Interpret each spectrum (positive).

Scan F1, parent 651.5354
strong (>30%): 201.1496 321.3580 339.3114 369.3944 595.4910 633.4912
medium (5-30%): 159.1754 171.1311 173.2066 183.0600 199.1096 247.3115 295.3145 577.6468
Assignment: Best ion formula, uncertain: C43H71O4+. This scan alone may not settle the call. Elutes at 46.5 min.

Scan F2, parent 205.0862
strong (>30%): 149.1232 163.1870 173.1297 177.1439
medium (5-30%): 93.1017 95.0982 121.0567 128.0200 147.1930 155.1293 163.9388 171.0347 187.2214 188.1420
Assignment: Best ion formula, uncertain: C12H13O3+. This scan alone may not settle the call. Some main peaks are unassigned, so the spectrum may be mixed. Elutes at 46.5 min.

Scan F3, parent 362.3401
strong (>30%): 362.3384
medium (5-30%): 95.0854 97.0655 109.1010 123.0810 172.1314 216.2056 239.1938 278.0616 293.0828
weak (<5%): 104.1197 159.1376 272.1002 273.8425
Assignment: Best ion formula, uncertain: C24H44NO+. This scan alone may not settle the call. Elutes at 46.7 min.

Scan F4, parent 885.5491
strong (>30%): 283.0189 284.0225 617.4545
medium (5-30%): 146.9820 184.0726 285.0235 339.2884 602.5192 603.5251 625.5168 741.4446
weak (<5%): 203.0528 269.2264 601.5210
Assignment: Best ion formula, uncertain: C47H82O13P+. Elutes at 46.8 min.
Fragment ions: 617.4545 C34H66O7P+; 601.5210 C39H69O4+; 339.2884 C21H39O3+; 269.2264 C20H29+

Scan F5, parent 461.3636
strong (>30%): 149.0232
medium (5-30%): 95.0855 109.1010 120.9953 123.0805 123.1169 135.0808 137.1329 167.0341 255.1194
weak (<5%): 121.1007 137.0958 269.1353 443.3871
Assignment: Ion C29H49O4+, likely [M+H]+ of C29H48O4; structure open. Elutes at 46.9 min.
Fragment ions: 167.0341 C8H7O4+; 149.0232 C8H5O3+; 137.1329 C10H17+; 135.0808 C9H11O+; 123.1169 C9H15+; 123.0805 C8H11O+; 121.1007 C9H13+; 109.1010 C8H13+; 95.0855 C7H11+
Structure candidates for C29H48O4 [M+H]+, most likely first: 1-O-decyl 2-O-undecyl benzene-1,2-dicarboxylate, CCCCCCCCCCCOC(=O)c1ccccc1C(=O)OCCCCCCCCCC, p=11%; 2-henicosoxycarbonylbenzoic acid, CCCCCCCCCCCCCCCCCCCCCOC(=O)c1ccccc1C(=O)O, p=3%; not listed, p=86%

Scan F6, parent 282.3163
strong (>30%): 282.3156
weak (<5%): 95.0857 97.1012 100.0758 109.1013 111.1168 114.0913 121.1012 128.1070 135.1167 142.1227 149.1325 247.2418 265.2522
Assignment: Best ion formula, uncertain: C19H40N+. This scan alone may not settle the call. Elutes at 46.9 min.

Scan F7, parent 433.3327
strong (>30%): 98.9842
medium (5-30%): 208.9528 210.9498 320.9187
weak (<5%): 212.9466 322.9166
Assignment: Best ion formula, uncertain: C27H45O4+. This scan alone may not settle the call. Some main peaks are unassigned, so the spectrum may be mixed. Elutes at 47.0 min.

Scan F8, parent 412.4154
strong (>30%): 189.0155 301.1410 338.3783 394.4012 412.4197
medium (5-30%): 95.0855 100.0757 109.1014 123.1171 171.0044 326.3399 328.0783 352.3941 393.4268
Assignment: Ion C26H54NO2+, likely [M+H]+ of C26H53NO2; structure open. Elutes at 47.1 min.
Fragment ions: 412.4197 precursor; 394.4012 C26H52NO+; 352.3941 C24H50N+; 338.3783 C23H48N+; 326.3399 C21H44NO+; 123.1171 C9H15+; 109.1014 C8H13+; 100.0757 C5H10NO+; 95.0855 C7H11+

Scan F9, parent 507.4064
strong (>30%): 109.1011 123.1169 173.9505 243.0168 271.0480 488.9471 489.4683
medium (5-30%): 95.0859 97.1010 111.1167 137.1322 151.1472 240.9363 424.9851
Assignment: Fragments with one fitting formula: 111.1167 C8H15+, 97.1010 C7H13+. Elutes at 47.1 min.

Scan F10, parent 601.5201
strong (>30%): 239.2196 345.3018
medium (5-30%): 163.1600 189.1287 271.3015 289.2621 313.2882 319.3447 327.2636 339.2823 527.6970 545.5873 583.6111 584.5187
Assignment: The ion is C39H69O4+. This scan alone may not settle the call. Elutes at 47.3 min.

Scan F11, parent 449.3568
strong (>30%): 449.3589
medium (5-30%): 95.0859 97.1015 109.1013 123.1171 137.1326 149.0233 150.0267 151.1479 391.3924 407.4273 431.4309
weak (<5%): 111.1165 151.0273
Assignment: Fragments with one fitting formula: 111.1165 C8H15+, 97.1015 C7H13+. Elutes at 47.3 min.

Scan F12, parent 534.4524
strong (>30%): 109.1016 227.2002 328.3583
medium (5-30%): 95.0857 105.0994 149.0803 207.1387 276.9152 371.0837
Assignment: Best ion formula, uncertain: C33H60NO4+. This scan alone may not settle the call. Elutes at 47.5 min.
Fragment ions: 328.3583 C21H46NO+; 227.2002 C14H27O2+; 207.1387 C13H19O2+; 149.0803 C6H13O4+; 109.1016 C8H13+; 95.0857 C7H11+

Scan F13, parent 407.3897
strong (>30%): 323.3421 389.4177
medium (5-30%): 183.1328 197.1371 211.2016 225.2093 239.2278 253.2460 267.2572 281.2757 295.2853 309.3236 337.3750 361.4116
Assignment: The ion is C27H51O2+. This scan alone may not settle the call. Some main peaks are unassigned, so the spectrum may be mixed. Elutes at 47.7 min.

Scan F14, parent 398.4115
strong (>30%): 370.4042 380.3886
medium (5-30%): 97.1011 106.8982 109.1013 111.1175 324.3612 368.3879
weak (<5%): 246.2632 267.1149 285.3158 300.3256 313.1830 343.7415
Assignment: Fragments with one fitting formula: 111.1175 C8H15+, 97.1011 C7H13+. Elutes at 48.1 min.

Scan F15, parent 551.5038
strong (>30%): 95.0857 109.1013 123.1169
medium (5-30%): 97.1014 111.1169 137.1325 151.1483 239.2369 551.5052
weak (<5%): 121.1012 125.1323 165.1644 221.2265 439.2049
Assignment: The ion is C35H67O4+. Likely class: Glycerolipids. Elutes at 48.2 min.
Fragment ions: 551.5052 precursor; 239.2369 C16H31O+; 151.1483 C11H19+; 137.1325 C10H17+; 123.1169 C9H15+; 111.1169 C8H15+; 109.1013 C8H13+; 97.1014 C7H13+; 95.0857 C7H11+

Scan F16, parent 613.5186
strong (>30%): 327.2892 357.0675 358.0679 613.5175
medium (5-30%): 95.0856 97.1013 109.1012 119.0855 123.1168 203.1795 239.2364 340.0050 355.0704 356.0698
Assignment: Best ion formula, uncertain: C40H69O4+. Elutes at 48.4 min.
Fragment ions: 613.5175 precursor; 327.2892 C20H39O3+; 239.2364 C16H31O+; 203.1795 C15H23+; 123.1168 C9H15+; 119.0855 C9H11+; 109.1012 C8H13+; 97.1013 C7H13+; 95.0856 C7H11+

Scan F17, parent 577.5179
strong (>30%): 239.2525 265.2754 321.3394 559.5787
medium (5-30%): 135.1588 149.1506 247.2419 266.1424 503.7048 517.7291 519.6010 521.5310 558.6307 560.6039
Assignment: Best ion formula, uncertain: C37H69O4+. This scan alone may not settle the call. Elutes at 48.6 min.

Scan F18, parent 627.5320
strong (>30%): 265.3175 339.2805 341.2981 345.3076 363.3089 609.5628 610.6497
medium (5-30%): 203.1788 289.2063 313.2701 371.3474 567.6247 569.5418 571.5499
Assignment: Best ion formula, uncertain: C41H71O4+. This scan alone may not settle the call. Some main peaks are unassigned, so the spectrum may be mixed. Elutes at 48.9 min.

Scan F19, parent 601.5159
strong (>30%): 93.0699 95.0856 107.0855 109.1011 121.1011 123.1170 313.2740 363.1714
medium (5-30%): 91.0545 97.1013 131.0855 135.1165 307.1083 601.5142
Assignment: Best ion formula, uncertain: C39H69O4+. Elutes at 48.9 min.
Fragment ions: 601.5142 precursor; 313.2740 C19H37O3+; 135.1165 C10H15+; 131.0855 C10H11+; 123.1170 C9H15+; 121.1011 C9H13+; 109.1011 C8H13+; 107.0855 C8H11+; 97.1013 C7H13+; 95.0856 C7H11+; 93.0699 C7H9+; 91.0545 C7H7+

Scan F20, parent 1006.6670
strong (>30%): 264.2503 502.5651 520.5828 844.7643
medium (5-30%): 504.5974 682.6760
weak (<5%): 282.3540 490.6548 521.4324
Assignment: Best ion formula, uncertain: C52H96NO17+. This scan alone may not settle the call. Some main peaks are unassigned, so the spectrum may be mixed. Elutes at 49.3 min.

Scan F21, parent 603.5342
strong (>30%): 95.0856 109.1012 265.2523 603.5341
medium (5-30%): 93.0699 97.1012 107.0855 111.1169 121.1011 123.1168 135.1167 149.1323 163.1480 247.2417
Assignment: Ion C39H71O4+, likely [M+H-H2O]+ of C39H72O5; structure open. This scan alone may not settle the call. Elutes at 49.4 min.
Fragment ions: 603.5341 precursor; 265.2523 C18H33O+; 247.2417 C18H31+; 163.1480 C12H19+; 149.1323 C11H17+; 135.1167 C10H15+; 123.1168 C9H15+; 121.1011 C9H13+; 111.1169 C8H15+; 109.1012 C8H13+; 107.0855 C8H11+; 97.1012 C7H13+; 95.0856 C7H11+; 93.0699 C7H9+

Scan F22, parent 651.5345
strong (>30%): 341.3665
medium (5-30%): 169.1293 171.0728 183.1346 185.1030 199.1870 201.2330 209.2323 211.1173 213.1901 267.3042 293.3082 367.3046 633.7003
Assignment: The ion is C43H71O4+. This scan alone may not settle the call. Some main peaks are unassigned, so the spectrum may be mixed. Elutes at 49.6 min.

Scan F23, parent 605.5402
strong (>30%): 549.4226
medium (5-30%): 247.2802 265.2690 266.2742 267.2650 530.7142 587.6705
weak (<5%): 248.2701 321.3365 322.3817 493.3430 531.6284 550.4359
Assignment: Best ion formula, uncertain: C39H71O4+. What was isolated is the M+2 isotope of that ion. Elutes at 50.0 min.

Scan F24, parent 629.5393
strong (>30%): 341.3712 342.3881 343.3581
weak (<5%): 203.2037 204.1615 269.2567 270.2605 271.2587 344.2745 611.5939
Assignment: Best ion formula, uncertain: C41H71O4+. What was isolated is the M+2 isotope of that ion. Elutes at 50.2 min.

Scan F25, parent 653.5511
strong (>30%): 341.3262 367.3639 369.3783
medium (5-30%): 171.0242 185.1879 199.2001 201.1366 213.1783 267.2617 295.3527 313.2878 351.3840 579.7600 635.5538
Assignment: The ion is C43H73O4+. This scan alone may not settle the call. Some main peaks are unassigned, so the spectrum may be mixed. Elutes at 50.6 min.

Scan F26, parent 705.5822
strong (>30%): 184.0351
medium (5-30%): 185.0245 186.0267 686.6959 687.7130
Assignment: Tentative formulas, best first: C40H82O7P+ 0.09. Elutes at 50.8 min.

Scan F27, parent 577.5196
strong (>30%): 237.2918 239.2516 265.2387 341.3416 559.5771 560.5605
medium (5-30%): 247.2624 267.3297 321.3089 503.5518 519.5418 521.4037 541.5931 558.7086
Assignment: Best ion formula, uncertain: C37H69O4+. This scan alone may not settle the call. Elutes at 50.9 min.

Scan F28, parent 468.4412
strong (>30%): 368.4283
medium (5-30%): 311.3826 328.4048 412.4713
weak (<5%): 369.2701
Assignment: [M+H]+ of C29H57NO3; a weak lead is CCCCCCCCCCCCCCCCCC(=O)OCCN1C(C)(C)CC(O)CC1(C)C or something close to it. This scan alone may not settle the call. Elutes at 51.0 min.
Fragment ions: 368.4283 C25H54N+
Structure candidates for C29H57NO3 [M+H]+, most likely first: CCCCCCCCCCCCCCCCCC(=O)OCCN1C(C)(C)CC(O)CC1(C)C, p=64%; not listed, p=36%

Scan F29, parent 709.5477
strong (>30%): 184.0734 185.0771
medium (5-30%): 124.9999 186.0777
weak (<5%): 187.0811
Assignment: Tentatively the lipid PC 29:0 (C37H74NO8P, [M+NH4]+). This scan alone may not settle the call. Elutes at 51.5 min.
Fragment ions: 186.0777 C8H12NO4+; 184.0734 C5H15NO4P+

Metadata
Organism or sample type: Homo sapiens
Mass spectrometer: LTQ Orbitrap Velos
Treatment: mock infection (control)
Method: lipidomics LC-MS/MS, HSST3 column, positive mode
Material: primary lung fibroblasts
Time: 48 h
Data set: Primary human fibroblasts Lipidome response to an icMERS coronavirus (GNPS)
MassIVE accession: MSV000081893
